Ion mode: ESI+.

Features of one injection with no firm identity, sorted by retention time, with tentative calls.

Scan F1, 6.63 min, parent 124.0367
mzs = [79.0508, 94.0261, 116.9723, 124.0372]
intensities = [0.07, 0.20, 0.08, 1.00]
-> Ion C4H7NNaO2+, likely [M+Na]+ of C4H7NO2; structure open.
Annotated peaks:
  124.0372 = precursor
  94.0261 = C3H5NNaO+ (loss of CH2O)

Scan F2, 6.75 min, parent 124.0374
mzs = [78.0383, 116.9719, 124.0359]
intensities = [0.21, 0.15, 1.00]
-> Tentative composition C4H7NNaO2+. A better scan would help confirm this.

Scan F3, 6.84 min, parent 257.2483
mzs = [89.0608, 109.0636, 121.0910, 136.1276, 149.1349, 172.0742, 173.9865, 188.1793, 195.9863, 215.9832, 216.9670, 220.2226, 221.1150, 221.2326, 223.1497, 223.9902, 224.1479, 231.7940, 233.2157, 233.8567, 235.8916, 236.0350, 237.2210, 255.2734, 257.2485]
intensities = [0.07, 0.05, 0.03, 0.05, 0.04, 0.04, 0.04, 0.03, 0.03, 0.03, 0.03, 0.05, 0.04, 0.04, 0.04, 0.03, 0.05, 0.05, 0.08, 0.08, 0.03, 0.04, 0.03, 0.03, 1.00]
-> Composition C16H33O2+; not identified further. A better scan would help confirm this.

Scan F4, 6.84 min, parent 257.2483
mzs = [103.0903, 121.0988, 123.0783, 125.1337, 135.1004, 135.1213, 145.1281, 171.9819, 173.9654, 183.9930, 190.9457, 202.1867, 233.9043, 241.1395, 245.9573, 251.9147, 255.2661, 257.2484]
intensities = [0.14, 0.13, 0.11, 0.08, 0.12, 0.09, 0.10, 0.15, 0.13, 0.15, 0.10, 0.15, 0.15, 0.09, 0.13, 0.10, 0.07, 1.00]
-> Composition C16H33O2+; not identified further. A better scan would help confirm this. Much of the strong signal is not assigned to this ion.

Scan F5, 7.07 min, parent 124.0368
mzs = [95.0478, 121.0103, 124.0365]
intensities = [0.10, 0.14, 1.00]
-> Tentative composition C4H7NNaO2+. A better scan would help confirm this.

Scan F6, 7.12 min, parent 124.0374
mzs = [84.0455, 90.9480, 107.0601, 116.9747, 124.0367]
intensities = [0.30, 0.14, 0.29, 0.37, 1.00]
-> Tentative composition C4H7NNaO2+. A better scan would help confirm this.

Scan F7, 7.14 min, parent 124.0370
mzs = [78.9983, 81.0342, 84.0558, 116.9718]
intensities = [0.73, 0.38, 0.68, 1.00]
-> Tentative composition C4H7NNaO2+. A better scan would help confirm this.

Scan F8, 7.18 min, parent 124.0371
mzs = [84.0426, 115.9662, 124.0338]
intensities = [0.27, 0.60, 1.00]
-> Tentative composition C4H7NNaO2+. A better scan would help confirm this.

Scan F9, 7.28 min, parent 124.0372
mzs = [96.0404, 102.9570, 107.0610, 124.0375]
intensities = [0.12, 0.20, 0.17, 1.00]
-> Tentative composition C4H7NNaO2+. A better scan would help confirm this.

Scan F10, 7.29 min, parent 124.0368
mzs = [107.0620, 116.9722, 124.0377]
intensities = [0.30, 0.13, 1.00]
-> Tentative composition C4H7NNaO2+. A better scan would help confirm this.

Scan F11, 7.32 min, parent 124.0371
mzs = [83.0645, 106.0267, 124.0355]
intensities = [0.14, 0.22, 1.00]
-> Tentative composition C4H7NNaO2+. A better scan would help confirm this.
Annotated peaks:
  124.0355 = precursor
  106.0267 = C4H5NNaO+ (loss of H2O)
Chance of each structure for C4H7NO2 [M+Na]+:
  0.14 2-aminocyclopropane-1-carboxylic acid, NC1CC1C(=O)O
  0.86 something else

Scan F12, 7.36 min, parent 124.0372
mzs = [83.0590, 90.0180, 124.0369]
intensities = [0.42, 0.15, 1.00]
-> Tentative composition C4H7NNaO2+. A better scan would help confirm this.

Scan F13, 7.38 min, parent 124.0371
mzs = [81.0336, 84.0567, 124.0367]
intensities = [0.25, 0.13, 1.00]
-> Tentative composition C4H7NNaO2+. A better scan would help confirm this.

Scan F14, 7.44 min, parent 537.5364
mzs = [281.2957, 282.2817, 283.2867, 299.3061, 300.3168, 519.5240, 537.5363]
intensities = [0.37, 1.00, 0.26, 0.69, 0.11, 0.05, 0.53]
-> Composition C34H69N2O2+; not identified further. A better scan would help confirm this.

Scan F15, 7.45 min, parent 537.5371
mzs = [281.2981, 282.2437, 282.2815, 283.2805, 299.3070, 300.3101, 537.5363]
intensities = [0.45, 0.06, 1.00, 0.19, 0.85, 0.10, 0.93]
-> Composition C34H69N2O2+; not identified further. A better scan would help confirm this.

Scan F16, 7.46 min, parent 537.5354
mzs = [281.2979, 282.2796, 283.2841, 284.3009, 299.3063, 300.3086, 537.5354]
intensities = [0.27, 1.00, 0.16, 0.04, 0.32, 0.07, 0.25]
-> [M+H]+ of C34H68N2O2; a weak lead is N-[2-(hexadecanoylamino)ethyl]hexadecanamide, CCCCCCCCCCCCCCCC(=O)NCCNC(=O)CCCCCCCCCCCCCCC or something close to it. Class: Fatty Acyls. A better scan would help confirm this.
Annotated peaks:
  537.5354 = precursor
  299.3063 = C18H39N2O+
  282.2796 = C18H36NO+
Chance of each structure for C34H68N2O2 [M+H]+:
  0.63 N-[2-(hexadecanoylamino)ethyl]hexadecanamide, CCCCCCCCCCCCCCCC(=O)NCCNC(=O)CCCCCCCCCCCCCCC
  0.37 something else
